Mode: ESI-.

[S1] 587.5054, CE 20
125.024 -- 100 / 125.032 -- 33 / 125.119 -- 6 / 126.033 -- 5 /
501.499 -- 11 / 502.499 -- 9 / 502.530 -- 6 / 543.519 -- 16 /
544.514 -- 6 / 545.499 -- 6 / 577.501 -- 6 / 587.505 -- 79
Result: Neutral losses: CO2 to 543.519. C38H67O4-; most likely C38H68O4 as [M-H]-. No structure assigned. A better scan would help confirm this. (p = 0.92). tR 6.0 min.

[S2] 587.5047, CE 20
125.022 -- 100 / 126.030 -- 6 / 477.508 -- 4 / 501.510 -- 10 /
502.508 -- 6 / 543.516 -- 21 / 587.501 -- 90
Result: Neutral losses: CO2 to 543.516. Best ion formula, uncertain: C38H67O4-. A better scan would help confirm this. tR 6.0 min.

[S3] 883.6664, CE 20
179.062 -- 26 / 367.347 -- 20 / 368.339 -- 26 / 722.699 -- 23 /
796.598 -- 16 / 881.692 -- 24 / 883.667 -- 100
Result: Best ion formula, uncertain: C54H91O9-. A better scan would help confirm this. tR 6.0 min.

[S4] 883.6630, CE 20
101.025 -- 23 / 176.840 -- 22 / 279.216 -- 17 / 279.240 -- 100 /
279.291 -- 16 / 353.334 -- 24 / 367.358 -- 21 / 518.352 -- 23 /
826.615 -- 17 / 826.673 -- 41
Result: Best ion formula, uncertain: C54H91O9-. A better scan would help confirm this. Some main peaks are unassigned, so the spectrum may be mixed. tR 6.0 min.

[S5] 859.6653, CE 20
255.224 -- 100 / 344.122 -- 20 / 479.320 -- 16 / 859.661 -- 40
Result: Best ion formula, uncertain: C52H91O9-. A better scan would help confirm this. Some main peaks are unassigned, so the spectrum may be mixed. tR 6.2 min.

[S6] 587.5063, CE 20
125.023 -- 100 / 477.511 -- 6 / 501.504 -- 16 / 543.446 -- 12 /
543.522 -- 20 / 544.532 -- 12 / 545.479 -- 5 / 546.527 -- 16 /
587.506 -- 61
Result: Neutral losses: C3H2O3 to 501.504. C38H67O4-; most likely C38H68O4 as [M-H]-. No structure assigned. A better scan would help confirm this. (p = 0.92). tR 6.0 min.

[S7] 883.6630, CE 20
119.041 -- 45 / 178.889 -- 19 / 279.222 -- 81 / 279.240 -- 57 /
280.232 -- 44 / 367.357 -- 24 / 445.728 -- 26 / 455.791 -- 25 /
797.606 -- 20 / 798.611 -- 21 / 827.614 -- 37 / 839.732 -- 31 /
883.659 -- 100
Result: Best ion formula, uncertain: C54H91O9-. A better scan would help confirm this. Some main peaks are unassigned, so the spectrum may be mixed. tR 6.0 min.

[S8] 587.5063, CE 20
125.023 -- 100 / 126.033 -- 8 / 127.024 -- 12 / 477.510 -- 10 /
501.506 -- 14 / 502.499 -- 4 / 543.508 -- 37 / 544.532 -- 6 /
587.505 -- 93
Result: Neutral losses: C3H2O3 to 501.506. The ion is C38H67O4-. A better scan would help confirm this. tR 6.1 min.

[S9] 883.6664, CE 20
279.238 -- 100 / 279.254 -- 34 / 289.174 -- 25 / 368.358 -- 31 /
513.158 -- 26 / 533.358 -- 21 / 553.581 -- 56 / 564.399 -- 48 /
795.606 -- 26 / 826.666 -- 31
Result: Best ion formula, uncertain: C54H91O9-. A better scan would help confirm this. tR 6.0 min.

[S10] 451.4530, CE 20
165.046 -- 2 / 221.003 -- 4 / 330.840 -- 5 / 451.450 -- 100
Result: Best ion formula, uncertain: C30H59O2-. A better scan would help confirm this. tR 6.3 min.

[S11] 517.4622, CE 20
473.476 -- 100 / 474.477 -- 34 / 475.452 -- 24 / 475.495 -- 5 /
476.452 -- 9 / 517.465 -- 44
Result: Neutral losses: C2H2O to 475.452, CO2 to 473.476. tR 6.1 min.

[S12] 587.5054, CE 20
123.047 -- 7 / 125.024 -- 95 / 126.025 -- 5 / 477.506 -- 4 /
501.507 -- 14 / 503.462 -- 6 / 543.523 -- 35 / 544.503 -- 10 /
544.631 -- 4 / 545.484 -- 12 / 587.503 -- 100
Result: Neutral losses: C3H2O3 to 501.507. C38H67O4-; most likely C38H68O4 as [M-H]-. No structure assigned. A better scan would help confirm this. (p = 0.85). tR 6.0 min.

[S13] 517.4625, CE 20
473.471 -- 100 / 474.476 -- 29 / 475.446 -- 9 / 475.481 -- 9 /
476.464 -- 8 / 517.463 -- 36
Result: Neutral losses: CO2 to 473.471. Ranked ion formulas (unconfirmed): C34H61O3- (34% of fragment height). tR 6.1 min.

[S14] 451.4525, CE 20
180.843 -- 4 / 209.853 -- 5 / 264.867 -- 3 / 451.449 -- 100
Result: Best ion formula, uncertain: C30H59O2-. A better scan would help confirm this. tR 6.3 min.

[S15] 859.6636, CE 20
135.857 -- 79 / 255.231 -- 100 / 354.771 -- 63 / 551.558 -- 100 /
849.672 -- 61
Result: Best ion formula, uncertain: C52H91O9-. A better scan would help confirm this. tR 6.2 min.

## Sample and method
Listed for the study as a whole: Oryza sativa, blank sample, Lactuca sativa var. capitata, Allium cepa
Instrument: Waters Xevo G2 Q-Tof
Sample: organism: Arctium lappa; cultivar: Yanagawarisou; tissue: leaf, stem
Project: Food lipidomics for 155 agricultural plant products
